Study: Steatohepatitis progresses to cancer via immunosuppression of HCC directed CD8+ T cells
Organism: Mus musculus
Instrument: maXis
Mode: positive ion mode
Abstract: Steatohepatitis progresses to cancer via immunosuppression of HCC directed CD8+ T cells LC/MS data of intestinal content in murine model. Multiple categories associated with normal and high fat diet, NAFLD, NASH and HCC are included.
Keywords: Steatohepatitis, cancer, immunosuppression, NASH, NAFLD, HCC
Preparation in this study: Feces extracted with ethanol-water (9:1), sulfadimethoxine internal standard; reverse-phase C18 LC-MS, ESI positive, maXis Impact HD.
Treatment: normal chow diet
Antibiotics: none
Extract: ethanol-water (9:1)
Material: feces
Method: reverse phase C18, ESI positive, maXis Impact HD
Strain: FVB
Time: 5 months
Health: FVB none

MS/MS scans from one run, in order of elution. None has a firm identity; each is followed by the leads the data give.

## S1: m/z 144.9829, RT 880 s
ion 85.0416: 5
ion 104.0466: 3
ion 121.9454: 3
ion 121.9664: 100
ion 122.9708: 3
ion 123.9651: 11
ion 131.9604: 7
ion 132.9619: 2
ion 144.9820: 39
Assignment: Reads as inorganic or metal-containing ion. Estimated probability 0.80.

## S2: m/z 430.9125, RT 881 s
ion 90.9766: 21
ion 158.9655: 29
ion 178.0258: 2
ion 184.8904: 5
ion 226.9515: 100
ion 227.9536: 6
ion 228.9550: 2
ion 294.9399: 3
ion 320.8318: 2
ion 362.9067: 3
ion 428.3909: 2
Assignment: Reads as inorganic or metal-containing ion. Estimated probability 0.80.

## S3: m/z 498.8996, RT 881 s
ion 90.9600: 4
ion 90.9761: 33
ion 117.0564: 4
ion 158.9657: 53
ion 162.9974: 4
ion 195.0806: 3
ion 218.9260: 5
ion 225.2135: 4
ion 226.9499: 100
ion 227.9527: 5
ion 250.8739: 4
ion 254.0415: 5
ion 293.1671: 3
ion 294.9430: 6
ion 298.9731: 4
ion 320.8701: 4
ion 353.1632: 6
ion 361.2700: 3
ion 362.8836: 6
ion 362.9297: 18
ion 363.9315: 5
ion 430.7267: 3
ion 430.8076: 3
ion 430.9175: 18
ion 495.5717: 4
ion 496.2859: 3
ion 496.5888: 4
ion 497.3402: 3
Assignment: Reads as inorganic or metal-containing ion. Estimated probability 0.80.

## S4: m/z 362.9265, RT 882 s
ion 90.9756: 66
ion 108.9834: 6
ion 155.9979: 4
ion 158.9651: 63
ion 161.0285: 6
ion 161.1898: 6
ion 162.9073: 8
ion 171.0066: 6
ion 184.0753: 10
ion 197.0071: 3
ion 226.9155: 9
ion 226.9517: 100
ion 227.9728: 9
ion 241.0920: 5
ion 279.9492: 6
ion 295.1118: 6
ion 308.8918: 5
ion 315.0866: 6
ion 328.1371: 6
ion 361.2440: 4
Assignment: Reads as inorganic or metal-containing ion. Estimated probability 0.80.

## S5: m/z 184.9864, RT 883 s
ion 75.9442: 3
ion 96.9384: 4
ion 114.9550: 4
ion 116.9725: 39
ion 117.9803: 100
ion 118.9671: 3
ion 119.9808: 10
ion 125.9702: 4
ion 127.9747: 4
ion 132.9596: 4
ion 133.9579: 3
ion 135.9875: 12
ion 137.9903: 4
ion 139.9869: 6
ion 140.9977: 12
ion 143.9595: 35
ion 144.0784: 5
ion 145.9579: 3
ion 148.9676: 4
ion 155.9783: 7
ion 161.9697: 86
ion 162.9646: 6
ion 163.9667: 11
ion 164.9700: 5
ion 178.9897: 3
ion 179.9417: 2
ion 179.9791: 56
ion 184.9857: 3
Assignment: Reads as inorganic or metal-containing ion. Estimated probability 0.80.

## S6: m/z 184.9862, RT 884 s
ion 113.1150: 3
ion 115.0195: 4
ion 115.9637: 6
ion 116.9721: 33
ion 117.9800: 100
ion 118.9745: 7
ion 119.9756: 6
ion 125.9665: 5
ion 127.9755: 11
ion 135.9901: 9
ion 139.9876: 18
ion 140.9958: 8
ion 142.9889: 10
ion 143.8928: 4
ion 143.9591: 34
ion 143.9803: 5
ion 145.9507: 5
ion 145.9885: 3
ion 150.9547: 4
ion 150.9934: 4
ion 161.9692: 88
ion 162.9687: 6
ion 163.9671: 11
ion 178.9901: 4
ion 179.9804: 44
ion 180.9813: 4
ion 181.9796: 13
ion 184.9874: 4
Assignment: Reads as inorganic or metal-containing ion. Estimated probability 0.80.

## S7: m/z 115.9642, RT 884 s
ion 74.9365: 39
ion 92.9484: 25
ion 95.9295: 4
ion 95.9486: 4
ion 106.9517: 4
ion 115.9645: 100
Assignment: Reads as inorganic or metal-containing ion. Estimated probability 0.65.

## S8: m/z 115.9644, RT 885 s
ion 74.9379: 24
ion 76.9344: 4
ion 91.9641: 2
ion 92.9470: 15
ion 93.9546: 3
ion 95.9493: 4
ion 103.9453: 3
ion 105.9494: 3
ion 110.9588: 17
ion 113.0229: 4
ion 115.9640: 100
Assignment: Reads as inorganic or metal-containing ion. Estimated probability 0.80.

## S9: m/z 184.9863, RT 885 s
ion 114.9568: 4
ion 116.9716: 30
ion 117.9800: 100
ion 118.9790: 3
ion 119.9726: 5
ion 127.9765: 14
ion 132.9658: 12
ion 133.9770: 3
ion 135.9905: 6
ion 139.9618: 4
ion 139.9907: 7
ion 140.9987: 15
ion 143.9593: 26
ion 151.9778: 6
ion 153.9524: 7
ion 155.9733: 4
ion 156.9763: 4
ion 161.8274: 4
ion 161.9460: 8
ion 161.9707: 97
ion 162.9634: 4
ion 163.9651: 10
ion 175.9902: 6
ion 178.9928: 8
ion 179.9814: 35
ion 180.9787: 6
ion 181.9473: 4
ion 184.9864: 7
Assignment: Reads as inorganic or metal-containing ion. Estimated probability 0.80.

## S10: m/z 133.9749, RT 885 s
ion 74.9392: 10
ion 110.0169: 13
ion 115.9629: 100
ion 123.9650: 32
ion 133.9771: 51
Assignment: Reads as inorganic or metal-containing ion. Estimated probability 0.80.

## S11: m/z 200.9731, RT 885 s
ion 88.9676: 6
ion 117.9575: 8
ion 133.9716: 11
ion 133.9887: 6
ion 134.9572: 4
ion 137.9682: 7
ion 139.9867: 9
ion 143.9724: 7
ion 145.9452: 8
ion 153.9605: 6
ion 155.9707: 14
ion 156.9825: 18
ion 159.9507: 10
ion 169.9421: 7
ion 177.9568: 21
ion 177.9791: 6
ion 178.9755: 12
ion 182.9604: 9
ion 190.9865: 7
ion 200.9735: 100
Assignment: Reads as inorganic or metal-containing ion. Estimated probability 0.65.

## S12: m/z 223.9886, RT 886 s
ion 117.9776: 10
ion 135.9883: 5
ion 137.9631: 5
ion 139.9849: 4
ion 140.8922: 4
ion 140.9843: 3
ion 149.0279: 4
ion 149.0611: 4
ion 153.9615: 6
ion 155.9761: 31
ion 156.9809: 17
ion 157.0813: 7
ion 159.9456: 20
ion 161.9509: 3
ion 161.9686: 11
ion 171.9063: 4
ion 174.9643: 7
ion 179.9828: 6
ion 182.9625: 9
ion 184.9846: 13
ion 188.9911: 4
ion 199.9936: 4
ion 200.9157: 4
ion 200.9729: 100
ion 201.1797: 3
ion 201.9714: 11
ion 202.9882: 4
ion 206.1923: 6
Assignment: Reads as inorganic or metal-containing ion. Estimated probability 0.80.

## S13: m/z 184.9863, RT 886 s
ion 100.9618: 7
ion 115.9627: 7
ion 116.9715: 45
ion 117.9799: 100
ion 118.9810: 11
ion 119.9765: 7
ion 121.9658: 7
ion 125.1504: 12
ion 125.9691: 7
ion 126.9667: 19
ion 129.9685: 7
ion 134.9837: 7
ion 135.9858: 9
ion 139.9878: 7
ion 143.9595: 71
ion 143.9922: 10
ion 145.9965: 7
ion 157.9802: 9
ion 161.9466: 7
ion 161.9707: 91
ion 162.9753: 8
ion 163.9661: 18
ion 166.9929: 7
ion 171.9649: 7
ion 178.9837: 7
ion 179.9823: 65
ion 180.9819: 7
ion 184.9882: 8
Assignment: Reads as inorganic or metal-containing ion. Estimated probability 0.80.

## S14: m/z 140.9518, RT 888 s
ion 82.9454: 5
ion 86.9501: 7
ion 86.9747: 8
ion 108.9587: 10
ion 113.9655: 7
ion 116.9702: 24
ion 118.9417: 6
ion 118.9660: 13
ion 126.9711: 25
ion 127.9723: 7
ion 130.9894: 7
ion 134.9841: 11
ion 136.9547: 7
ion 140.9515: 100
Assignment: Reads as inorganic or metal-containing ion. Estimated probability 0.65.

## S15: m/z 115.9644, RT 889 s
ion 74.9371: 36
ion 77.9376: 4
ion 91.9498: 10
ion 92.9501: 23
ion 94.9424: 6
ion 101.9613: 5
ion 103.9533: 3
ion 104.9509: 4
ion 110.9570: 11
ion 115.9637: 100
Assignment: Reads as inorganic or metal-containing ion. Estimated probability 0.80.

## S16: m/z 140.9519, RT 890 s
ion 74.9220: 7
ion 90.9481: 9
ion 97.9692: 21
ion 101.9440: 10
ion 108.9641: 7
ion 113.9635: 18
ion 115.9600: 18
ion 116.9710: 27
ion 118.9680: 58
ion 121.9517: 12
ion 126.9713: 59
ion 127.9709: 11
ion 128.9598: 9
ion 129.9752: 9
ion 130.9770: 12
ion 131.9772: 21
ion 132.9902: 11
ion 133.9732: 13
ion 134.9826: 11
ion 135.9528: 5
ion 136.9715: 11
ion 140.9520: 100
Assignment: Reads as inorganic or metal-containing ion. Estimated probability 0.80.

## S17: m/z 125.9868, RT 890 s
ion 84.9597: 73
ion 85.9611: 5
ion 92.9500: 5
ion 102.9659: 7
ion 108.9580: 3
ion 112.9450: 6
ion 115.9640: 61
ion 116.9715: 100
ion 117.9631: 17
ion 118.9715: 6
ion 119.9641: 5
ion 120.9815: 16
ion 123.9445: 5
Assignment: Reads as inorganic or metal-containing ion. Estimated probability 0.80.

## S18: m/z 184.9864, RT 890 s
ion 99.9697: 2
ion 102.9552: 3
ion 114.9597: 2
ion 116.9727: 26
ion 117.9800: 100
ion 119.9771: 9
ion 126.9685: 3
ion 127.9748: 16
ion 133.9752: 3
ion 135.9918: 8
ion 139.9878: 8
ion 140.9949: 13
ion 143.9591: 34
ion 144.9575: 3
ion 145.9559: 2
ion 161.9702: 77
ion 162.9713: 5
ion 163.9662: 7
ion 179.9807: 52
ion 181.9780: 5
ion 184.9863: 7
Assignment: Reads as inorganic or metal-containing ion. Estimated probability 0.80.

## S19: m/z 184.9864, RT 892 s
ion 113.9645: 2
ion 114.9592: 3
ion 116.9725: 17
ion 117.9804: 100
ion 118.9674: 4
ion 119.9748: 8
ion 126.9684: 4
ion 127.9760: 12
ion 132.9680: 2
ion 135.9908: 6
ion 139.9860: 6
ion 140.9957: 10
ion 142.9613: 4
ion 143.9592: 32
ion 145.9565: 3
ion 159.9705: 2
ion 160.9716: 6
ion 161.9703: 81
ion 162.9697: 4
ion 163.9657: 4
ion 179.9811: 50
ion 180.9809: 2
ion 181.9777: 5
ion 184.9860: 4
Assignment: Reads as inorganic or metal-containing ion. Estimated probability 0.80.
